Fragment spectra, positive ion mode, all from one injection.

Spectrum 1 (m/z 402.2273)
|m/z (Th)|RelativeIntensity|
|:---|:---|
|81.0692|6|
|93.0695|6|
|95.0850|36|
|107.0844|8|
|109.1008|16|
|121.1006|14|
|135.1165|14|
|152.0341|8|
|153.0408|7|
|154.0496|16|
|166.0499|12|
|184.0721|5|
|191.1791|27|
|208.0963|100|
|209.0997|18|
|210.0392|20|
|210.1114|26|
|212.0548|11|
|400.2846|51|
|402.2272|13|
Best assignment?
Low-mass fragments fit 109.1008 C8H13+, 93.0695 C7H9+. tR 971 s.

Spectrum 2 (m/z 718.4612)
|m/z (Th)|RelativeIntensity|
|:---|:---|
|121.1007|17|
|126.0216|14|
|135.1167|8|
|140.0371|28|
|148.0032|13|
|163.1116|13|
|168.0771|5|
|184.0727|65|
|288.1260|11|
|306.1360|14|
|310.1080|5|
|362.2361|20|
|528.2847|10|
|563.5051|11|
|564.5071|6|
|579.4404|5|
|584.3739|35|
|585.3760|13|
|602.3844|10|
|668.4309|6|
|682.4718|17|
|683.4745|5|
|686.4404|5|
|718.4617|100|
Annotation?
Tentative formulas, best first: C37H69NO10P+, score 0.11; C37H65N3NaO9+, score 0.09. tR 978 s.

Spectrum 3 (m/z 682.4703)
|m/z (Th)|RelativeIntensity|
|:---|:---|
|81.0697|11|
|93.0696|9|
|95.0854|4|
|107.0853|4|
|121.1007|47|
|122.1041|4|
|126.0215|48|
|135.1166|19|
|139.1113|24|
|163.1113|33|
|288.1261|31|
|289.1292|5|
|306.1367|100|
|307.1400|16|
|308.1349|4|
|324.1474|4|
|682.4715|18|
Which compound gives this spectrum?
Fragments: 306.1367 C13H24NO5S+, 163.1113 C11H15O+, 126.0215 C2H8NO3S+. Ion formula probably C38H68NO7S+. tR 979 s.

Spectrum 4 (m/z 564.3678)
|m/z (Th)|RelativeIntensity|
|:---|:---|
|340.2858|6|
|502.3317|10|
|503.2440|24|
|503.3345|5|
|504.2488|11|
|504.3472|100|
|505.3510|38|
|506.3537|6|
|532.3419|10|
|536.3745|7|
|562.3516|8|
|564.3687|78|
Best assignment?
Tentative formulas, best first: C28H55NO8P+, score 0.12. Neutral losses: CH4O to 532.3419, C2H4O2 to 504.3472. tR 979 s.

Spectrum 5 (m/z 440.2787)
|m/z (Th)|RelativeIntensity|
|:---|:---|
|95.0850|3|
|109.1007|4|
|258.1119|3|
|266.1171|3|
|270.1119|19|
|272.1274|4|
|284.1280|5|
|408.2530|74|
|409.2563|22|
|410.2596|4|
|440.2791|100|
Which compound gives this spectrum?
Neutral losses: CH4O to 408.2530. Low-mass fragments fit 109.1007 C8H13+. tR 983 s.

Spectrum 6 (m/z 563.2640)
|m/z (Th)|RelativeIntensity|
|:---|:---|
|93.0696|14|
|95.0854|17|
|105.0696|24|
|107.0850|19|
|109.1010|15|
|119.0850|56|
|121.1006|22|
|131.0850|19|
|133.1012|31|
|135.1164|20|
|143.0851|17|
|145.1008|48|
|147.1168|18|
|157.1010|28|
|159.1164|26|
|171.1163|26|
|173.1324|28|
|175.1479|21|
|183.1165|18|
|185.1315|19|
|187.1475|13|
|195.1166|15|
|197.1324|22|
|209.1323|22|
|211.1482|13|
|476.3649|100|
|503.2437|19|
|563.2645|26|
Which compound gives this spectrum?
Ion formula probably C34H35N4O4+. A better scan would help confirm this. tR 1000 s.
Candidates for C34H34N4O4 [M+H]+, with the chance of each: C=CC1=C(C)c2cc3[nH]c(cc4nc(cc5[nH]c(cc1n2)c(C)c5CCC(=O)O)C(CCOC=O)=C4C)c(C)c3C=C (11%) | something else (89%)

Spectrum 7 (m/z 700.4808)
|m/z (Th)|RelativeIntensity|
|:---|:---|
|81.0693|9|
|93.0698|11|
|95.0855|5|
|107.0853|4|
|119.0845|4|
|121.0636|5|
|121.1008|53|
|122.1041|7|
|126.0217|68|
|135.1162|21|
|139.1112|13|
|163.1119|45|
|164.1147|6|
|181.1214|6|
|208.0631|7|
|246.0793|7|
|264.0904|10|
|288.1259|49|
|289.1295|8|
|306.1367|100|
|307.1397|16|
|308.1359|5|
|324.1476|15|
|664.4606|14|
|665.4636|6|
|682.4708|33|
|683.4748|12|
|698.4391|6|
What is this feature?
Fragments: 306.1367 C13H24NO5S+, 288.1259 C13H22NO4S+, 163.1119 C11H15O+, 126.0217 C2H8NO3S+. Tentatively CCCCCCCCCCCCCCCCC=CCCC#CCCC(=O)OC(C)CC(O)CCCC(C)(O)CC(=O)NCCS(=O)(=O)O or a related isomer (C38H69NO8S, [M+H]+). Class: Fatty Acyls. tR 1005 s.
Candidates for C38H69NO8S [M+H]+, with the chance of each: CCCCCCCCCCCCCCCCC=CCCC#CCCC(=O)OC(C)CC(O)CCCC(C)(O)CC(=O)NCCS(=O)(=O)O (49%) | something else (51%)

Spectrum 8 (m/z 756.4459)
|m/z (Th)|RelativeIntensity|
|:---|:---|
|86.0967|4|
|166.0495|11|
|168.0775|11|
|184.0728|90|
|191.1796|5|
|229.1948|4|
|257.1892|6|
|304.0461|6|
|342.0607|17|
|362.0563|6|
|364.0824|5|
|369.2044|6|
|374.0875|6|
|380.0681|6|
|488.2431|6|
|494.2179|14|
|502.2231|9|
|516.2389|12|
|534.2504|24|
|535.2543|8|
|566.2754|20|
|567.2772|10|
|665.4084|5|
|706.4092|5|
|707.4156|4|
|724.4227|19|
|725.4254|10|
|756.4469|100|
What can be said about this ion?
Tentative formulas, best first: C46H62NO8+, score 0.10. Neutral losses: CH4O to 724.4227. tR 1020 s.

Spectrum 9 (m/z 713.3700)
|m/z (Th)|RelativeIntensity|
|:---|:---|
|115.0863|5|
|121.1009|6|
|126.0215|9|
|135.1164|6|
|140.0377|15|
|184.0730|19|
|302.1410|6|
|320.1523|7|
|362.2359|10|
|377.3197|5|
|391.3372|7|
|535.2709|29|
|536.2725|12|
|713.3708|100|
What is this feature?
Low-mass fragments fit 115.0863 C5H11N2O+. tR 1036 s.

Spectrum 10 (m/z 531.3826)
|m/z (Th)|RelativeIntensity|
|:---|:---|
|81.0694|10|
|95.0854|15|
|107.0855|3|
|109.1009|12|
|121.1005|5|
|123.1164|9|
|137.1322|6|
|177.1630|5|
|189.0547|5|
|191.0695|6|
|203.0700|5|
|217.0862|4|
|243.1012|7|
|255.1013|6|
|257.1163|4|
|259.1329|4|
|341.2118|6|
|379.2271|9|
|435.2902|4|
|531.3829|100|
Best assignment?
Tentative formulas, best first: C36H51O3+, score 0.65; C28H55N2O5S+, score 0.31. If C36H51O3+: assigned ions: 109.1009 C8H13+, 95.0854 C7H11+. tR 1056 s.

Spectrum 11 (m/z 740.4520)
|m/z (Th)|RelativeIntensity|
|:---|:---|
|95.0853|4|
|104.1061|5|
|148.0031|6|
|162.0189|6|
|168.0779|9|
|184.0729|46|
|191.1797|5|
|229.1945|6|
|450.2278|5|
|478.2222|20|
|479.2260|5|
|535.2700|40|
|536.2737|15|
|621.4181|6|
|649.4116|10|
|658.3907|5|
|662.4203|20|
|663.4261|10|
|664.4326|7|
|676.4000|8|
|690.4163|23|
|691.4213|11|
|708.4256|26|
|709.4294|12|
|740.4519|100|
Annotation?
Tentative formulas, best first: C39H67NO10P+, score 0.10; C46H62NO7+, score 0.08. Neutral losses: CH4O to 708.4256. Low-mass fragments fit 104.1061 C5H14NO+, 95.0853 C7H11+. tR 1070 s.

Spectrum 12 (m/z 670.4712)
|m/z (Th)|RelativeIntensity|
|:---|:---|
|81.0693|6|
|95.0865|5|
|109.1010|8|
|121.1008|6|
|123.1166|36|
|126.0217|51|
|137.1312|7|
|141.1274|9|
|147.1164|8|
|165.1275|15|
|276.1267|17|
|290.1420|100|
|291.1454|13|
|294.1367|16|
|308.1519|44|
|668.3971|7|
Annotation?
Tentative formulas, best first: C37H68NO7S+, score 0.38. Low-mass fragments fit 147.1164 C11H15+, 123.1166 C9H15+, 109.1010 C8H13+, 95.0865 C7H11+. tR 1076 s.

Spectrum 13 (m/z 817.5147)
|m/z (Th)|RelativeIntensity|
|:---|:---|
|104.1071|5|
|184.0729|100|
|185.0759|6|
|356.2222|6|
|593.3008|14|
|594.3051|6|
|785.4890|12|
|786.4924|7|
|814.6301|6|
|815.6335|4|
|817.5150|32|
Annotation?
Neutral losses: CH4O to 785.4890. Low-mass fragments fit 104.1071 C5H14NO+. tR 1082 s.

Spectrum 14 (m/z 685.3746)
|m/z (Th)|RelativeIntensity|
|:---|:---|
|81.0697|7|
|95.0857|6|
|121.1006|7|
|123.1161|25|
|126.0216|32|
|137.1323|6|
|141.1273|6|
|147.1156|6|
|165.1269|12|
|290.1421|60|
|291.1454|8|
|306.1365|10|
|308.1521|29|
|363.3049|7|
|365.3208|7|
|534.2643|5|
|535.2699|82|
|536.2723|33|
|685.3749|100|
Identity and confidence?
Low-mass fragments fit 137.1323 C10H17+, 95.0857 C7H11+, 81.0697 C6H9+. tR 1085 s.

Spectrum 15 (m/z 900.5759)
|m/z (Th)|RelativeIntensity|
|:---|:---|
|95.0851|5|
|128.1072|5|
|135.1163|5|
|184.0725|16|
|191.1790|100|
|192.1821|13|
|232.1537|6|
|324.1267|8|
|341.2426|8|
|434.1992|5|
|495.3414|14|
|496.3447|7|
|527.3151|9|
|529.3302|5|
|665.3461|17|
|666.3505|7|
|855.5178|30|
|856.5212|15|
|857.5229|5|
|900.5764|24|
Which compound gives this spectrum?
Neutral losses: C2H7N to 855.5178. tR 1094 s.

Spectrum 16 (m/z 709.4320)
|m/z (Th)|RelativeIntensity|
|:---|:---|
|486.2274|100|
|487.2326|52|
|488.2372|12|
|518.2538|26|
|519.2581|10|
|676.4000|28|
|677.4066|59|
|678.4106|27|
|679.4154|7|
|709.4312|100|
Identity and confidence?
Tentative formulas, best first: C42H61O9+, score 0.11. Neutral losses: CH4O to 677.4066. tR 1179 s.

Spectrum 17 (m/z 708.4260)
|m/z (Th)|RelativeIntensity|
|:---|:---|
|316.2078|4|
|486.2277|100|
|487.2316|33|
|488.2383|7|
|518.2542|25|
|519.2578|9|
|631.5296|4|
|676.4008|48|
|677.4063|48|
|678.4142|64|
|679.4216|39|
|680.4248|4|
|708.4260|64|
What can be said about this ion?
Tentative formulas, best first: C45H58NO6+, score 0.13. Neutral losses: CH2O to 678.4142, CH4O to 676.4008. tR 1259 s.

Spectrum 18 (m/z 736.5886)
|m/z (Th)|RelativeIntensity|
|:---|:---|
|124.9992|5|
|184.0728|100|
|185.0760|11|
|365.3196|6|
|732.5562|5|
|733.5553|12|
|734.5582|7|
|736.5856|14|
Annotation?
Peaks explained: 184.0728 C5H15NO4P+, 124.9992 C2H6O4P+. Tentatively the lipid PC O-32:0;O (C40H82NO8P, [M+H]+). tR 1497 s.

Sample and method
Source: Dactylospongia (sponge)
Study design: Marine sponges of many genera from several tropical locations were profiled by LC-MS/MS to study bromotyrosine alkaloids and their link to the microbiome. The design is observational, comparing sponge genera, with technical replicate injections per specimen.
Sample: material: frozen sponge tissue; setting: Solomon Islands; method: C18 reversed phase, positive ESI, Bruker ImpactII Qq-TOF; extract: dichloromethane-methanol (1:1)
Study: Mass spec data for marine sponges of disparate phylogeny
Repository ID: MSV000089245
